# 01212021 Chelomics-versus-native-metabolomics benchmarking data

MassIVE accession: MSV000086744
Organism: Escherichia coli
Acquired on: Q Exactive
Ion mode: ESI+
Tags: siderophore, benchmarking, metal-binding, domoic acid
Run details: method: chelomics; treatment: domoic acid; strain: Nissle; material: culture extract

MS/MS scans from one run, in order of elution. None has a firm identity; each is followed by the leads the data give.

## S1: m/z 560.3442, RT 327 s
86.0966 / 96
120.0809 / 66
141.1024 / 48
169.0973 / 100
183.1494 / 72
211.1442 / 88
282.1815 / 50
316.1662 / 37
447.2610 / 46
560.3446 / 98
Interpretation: Ion C29H46N5O6+, likely [M+H]+ of C29H45N5O6; structure open. Confidence 0.82.

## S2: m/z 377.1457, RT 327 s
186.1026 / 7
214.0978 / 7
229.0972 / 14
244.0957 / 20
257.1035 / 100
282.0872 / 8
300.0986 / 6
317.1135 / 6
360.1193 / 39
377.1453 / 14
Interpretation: Mass differences fit NH3 to 360.1193. Likely Riboflavin, Cc1cc2nc3c(=O)[nH]c(=O)nc-3n(CC(O)C(O)C(O)CO)c2cc1C (C17H20N4O6, [M+H]+). Confidence 0.83.
Structure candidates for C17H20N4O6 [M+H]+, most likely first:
  Riboflavin, Cc1cc2nc3c(=O)[nH]c(=O)nc-3n(CC(O)C(O)C(O)CO)c2cc1C: 0.83
  not listed: 0.17

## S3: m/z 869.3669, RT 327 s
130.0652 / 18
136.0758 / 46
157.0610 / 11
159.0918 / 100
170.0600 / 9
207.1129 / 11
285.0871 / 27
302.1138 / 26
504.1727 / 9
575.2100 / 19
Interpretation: Ion C40H53N8O14+, likely [M+H]+ of C40H52N8O14; structure open. Confidence 0.82.

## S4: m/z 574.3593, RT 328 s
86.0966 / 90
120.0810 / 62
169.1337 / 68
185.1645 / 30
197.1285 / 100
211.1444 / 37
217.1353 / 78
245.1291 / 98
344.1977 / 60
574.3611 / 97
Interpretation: Small ions: 120.0810 C8H10N+, 86.0966 C5H12N+. Often a marker: 120.0810 (phenylalanine immonium), 86.0966 (leucine or isoleucine immonium); isomers are possible.

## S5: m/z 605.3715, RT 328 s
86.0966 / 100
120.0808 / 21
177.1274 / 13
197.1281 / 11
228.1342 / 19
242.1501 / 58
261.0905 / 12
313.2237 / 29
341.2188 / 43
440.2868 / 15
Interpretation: Small ions: 120.0808 C8H10N+, 86.0966 C5H12N+. Often a marker: 120.0808 (phenylalanine immonium), 86.0966 (leucine or isoleucine immonium); isomers are possible.

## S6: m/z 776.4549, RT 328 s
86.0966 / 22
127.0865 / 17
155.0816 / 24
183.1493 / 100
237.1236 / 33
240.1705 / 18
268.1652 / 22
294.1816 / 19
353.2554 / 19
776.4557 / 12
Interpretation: Ion C38H62N7O10+, likely [M+H]+ of C38H61N7O10; structure open. Confidence 0.86.

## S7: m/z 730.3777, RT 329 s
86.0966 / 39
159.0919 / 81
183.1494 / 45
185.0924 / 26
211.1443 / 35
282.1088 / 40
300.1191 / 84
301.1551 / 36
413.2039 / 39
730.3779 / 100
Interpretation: Small ions: 159.0919 C10H11N2+, 86.0966 C5H12N+. Often a marker: 159.0919 (tryptophan immonium), 86.0966 (leucine or isoleucine immonium); isomers are possible.

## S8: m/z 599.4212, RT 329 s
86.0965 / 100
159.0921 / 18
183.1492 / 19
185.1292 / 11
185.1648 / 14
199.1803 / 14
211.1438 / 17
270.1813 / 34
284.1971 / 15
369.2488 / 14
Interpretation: Small ions: 159.0921 C10H11N2+, 86.0965 C5H12N+. Often a marker: 159.0921 (tryptophan immonium), 86.0965 (leucine or isoleucine immonium); isomers are possible.

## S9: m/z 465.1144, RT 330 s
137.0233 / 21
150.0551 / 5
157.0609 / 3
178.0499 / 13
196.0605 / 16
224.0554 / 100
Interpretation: Tentatively 2,3-dihydroxy-N-benzoylserine dimer, O=C(NC(COC(=O)C(CO)NC(=O)c1cccc(O)c1O)C(=O)O)c1cccc(O)c1O (C20H20N2O11, [M+H]+). Confidence 0.58.
Structure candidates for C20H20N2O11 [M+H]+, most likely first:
  2,3-dihydroxy-N-benzoylserine dimer, O=C(NC(COC(=O)C(CO)NC(=O)c1cccc(O)c1O)C(=O)O)c1cccc(O)c1O: 0.58
  not listed: 0.42

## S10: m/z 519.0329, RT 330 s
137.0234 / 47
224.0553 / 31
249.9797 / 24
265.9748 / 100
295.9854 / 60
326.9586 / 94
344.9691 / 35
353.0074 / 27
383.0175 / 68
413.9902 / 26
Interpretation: Not annotated.

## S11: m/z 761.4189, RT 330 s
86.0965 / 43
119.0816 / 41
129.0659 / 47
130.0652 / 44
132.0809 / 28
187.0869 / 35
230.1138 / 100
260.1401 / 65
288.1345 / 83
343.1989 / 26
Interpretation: Fragment formulas: 288.1345 C15H18N3O3+, 260.1401 C14H18N3O2+, 230.1138 C9H16N3O4+. Ion C36H57N8O10+, likely [M+H]+ of C36H56N8O10; structure open. Confidence 0.82.

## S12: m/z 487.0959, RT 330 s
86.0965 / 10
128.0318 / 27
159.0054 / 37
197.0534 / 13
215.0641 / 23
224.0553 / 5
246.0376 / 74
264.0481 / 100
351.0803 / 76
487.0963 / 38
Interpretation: Assigned ions: 351.0803 C13H16N2NaO8+, 264.0481 C10H11NNaO6+. Likely 2,3-dihydroxy-N-benzoylserine dimer, O=C(NC(COC(=O)C(CO)NC(=O)c1cccc(O)c1O)C(=O)O)c1cccc(O)c1O (C20H20N2O11, [M+Na]+). Class: Peptidomimetics. Confidence 0.74.
Structure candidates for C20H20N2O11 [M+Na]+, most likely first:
  2,3-dihydroxy-N-benzoylserine dimer, O=C(NC(COC(=O)C(CO)NC(=O)c1cccc(O)c1O)C(=O)O)c1cccc(O)c1O: 0.74
  not listed: 0.26

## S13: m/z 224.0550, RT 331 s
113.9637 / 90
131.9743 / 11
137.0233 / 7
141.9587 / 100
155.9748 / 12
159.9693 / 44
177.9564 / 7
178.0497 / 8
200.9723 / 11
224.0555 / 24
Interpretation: Best ion formula, uncertain: C10H10NO5+. Some main peaks are unassigned, so the spectrum may be mixed.

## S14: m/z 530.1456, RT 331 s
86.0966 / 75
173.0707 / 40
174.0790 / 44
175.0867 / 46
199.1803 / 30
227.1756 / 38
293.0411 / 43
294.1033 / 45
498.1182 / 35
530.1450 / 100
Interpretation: Mass differences fit CH4O to 498.1182. Small ions: 86.0966 C5H12N+. Often a marker: 86.0966 (leucine or isoleucine immonium); isomers are possible. Ranked ion formulas (unconfirmed): C21H28N3O11S+, score 0.13.

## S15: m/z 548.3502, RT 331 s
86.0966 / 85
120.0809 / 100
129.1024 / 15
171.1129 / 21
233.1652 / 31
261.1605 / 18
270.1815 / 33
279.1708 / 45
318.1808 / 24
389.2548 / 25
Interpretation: Small ions: 129.1024 C6H13N2O+, 120.0809 C8H10N+, 86.0966 C5H12N+. Often a marker: 120.0809 (phenylalanine immonium), 86.0966 (leucine or isoleucine immonium); isomers are possible. Ranked ion formulas (unconfirmed): C30H50N3O4S+, score 0.14.

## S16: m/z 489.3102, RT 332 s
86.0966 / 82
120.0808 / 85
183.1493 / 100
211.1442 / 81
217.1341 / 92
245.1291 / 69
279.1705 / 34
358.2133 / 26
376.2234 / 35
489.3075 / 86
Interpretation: Small ions: 120.0808 C8H10N+, 86.0966 C5H12N+. Often a marker: 120.0808 (phenylalanine immonium), 86.0966 (leucine or isoleucine immonium); isomers are possible. Ranked ion formulas (unconfirmed): C26H41N4O5+, score 0.08. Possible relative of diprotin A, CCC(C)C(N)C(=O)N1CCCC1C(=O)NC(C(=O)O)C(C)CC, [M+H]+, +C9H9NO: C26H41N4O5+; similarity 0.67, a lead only.

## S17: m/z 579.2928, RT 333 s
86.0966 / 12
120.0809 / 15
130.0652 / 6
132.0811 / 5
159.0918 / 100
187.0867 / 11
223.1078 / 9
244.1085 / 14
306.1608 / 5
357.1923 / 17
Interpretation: Fragments: 357.1923 C19H25N4O3+, 159.0918 C10H11N2+, 120.0809 C8H10N+. Ion C30H39N6O6+, likely [M+H]+ of C30H38N6O6; structure open. Confidence 0.90.

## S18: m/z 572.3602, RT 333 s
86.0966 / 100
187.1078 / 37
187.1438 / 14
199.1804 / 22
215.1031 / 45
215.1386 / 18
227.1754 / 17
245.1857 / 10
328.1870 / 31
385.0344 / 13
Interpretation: Small ions: 86.0966 C5H12N+. Often a marker: 86.0966 (leucine or isoleucine immonium); isomers are possible.

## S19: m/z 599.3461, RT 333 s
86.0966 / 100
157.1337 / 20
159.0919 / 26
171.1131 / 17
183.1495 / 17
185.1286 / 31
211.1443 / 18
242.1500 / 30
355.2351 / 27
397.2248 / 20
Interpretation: Small ions: 171.1131 C8H15N2O2+, 159.0919 C10H11N2+, 157.1337 C8H17N2O+, 86.0966 C5H12N+. Often a marker: 159.0919 (tryptophan immonium), 86.0966 (leucine or isoleucine immonium); isomers are possible.

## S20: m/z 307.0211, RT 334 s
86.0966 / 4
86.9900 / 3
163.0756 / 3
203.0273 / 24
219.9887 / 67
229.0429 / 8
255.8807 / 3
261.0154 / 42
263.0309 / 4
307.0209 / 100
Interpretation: Mass differences fit CH2O2 to 261.0154. Main product ions: 263.0309 C12H11N2OS2+, 261.0154 C12H9N2OS2+, 229.0429 C12H9N2OS+, 219.9887 C10H6NOS2+, 203.0273 C10H7N2OS+, 86.9900 C3H3OS+. Tentatively O=C(O)C1CSC(c2csc(-c3ccccc3O)n2)=N1 (C13H10N2O3S2, [M+H]+). Class: Carboxylic acids and derivatives. Confidence 0.54.
Structure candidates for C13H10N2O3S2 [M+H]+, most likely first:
  O=C(O)C1CSC(c2csc(-c3ccccc3O)n2)=N1: 0.54
  C=COc1ccc2nc(C3=NC(C(=O)O)CS3)sc2c1: 0.06
  O=C(O)C1CSC(C=Cc2nc3ccc(O)cc3s2)=N1: 0.03
  not listed: 0.37

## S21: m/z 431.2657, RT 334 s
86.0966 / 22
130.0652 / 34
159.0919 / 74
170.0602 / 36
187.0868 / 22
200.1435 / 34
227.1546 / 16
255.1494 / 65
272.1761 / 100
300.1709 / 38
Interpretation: [M+H]+ of C23H34N4O4; a weak lead is CCC(C)C(NC(=O)C(N)Cc1c[nH]c2ccccc12)C(=O)NC(CC(C)C)C(=O)O or something close to it. Confidence 0.53.
Structure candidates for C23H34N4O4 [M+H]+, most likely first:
  CCC(C)C(NC(=O)C(N)Cc1c[nH]c2ccccc12)C(=O)NC(CC(C)C)C(=O)O: 0.13
  CCC(C)C(NC(=O)C(CC(C)C)NC(=O)C(N)Cc1c[nH]c2ccccc12)C(=O)O: 0.11
  CCC(C)C(NC(=O)C(NC(=O)C(N)Cc1c[nH]c2ccccc12)C(C)CC)C(=O)O: 0.09
  CC(C)CC(NC(=O)C(CC(C)C)NC(=O)C(N)Cc1c[nH]c2ccccc12)C(=O)O: 0.09
  not listed: 0.58

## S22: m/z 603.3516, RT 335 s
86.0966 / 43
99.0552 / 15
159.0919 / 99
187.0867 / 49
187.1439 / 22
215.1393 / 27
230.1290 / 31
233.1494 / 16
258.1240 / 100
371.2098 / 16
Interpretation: Ion C30H47N6O7+, likely [M+H]+ of C30H46N6O7; structure open. Confidence 0.78.

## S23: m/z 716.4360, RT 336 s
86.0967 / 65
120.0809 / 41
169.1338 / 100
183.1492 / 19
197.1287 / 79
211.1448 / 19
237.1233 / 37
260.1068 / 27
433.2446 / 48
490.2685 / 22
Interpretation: Small ions: 169.1338 C9H17N2O+, 120.0809 C8H10N+, 86.0967 C5H12N+. Often a marker: 120.0809 (phenylalanine immonium), 86.0967 (leucine or isoleucine immonium); isomers are possible.

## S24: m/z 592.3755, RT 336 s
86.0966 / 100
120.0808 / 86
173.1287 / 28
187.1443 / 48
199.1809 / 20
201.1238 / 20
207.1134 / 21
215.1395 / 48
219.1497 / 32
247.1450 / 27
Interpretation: Small ions: 120.0808 C8H10N+, 86.0966 C5H12N+. Often a marker: 120.0808 (phenylalanine immonium), 86.0966 (leucine or isoleucine immonium); isomers are possible. Ranked ion formulas (unconfirmed): C35H50N3O5+, score 0.15.

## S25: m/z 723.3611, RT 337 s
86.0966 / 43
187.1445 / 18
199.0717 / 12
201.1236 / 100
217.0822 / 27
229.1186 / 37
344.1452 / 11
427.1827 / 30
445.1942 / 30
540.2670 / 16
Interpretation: Small ions: 86.0966 C5H12N+. Often a marker: 86.0966 (leucine or isoleucine immonium); isomers are possible.

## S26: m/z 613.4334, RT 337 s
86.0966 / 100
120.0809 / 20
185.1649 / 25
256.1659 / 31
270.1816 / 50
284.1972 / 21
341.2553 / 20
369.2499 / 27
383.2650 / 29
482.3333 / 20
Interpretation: Small ions: 120.0809 C8H10N+, 86.0966 C5H12N+. Often a marker: 120.0809 (phenylalanine immonium), 86.0966 (leucine or isoleucine immonium); isomers are possible. Ranked ion formulas (unconfirmed): C35H57N4O5+, score 0.09.

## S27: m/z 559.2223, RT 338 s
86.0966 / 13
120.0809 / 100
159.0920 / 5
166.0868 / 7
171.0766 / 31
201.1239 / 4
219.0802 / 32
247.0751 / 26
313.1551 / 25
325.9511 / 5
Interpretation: Ion C27H35N4O7S+, likely [M+H]+ of C27H34N4O7S; structure open. Confidence 0.80.
Structure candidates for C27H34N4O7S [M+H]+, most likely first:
  CSCCC(NC(=O)C(N)CC(=O)O)C(=O)NC(Cc1ccccc1)C(=O)NC(Cc1ccccc1)C(=O)O (in silico): 0.05
  CSCCC(N)C(=O)NC(CC(=O)O)C(=O)NC(Cc1ccccc1)C(=O)NC(Cc1ccccc1)C(=O)O (in silico): 0.05
  not listed: 0.90

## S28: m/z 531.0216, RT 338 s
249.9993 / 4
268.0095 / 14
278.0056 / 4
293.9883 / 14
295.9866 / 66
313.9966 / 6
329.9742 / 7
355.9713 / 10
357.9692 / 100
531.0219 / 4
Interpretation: Ranked ion formulas (unconfirmed): C14H15N2O20+, score 0.17.

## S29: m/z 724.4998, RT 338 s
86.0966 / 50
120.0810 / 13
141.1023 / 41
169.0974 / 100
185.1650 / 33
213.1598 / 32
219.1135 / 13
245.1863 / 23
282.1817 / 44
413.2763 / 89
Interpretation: Ion C36H66N7O8+, likely [M+H]+ of C36H65N7O8; structure open. Confidence 0.82.

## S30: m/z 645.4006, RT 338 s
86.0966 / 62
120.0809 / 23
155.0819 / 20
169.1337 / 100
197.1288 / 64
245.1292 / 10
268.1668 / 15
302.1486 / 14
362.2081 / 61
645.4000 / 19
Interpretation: Ion C30H57N6O7S+, likely [M+H]+ of C30H56N6O7S; structure open. A better scan would help confirm this. Confidence 0.79.

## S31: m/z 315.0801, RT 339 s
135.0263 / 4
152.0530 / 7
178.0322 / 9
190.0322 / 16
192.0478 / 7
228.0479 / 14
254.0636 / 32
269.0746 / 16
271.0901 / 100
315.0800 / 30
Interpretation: Mass differences fit CO2 to 271.0901, CH2O2 to 269.0746. Ion C16H15N2O3S+, likely [M+H]+ of C16H14N2O3S; structure open. Confidence 0.87.

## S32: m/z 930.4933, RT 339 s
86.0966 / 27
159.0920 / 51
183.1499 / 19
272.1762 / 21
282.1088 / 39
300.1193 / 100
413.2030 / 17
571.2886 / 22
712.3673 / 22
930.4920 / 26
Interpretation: Ion C44H68N9O13+, likely [M+H]+ of C44H67N9O13; structure open. Confidence 0.78.

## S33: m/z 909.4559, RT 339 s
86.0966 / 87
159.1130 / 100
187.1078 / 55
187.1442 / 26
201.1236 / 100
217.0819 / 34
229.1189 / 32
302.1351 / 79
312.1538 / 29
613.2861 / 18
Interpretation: Small ions: 159.1130 C7H15N2O2+, 86.0966 C5H12N+. Often a marker: 86.0966 (leucine or isoleucine immonium); isomers are possible.

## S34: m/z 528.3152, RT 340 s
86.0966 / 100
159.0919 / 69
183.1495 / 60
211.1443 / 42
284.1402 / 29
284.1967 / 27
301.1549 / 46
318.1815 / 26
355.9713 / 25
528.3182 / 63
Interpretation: Small ions: 159.0919 C10H11N2+, 86.0966 C5H12N+. Often a marker: 159.0919 (tryptophan immonium), 86.0966 (leucine or isoleucine immonium); isomers are possible.
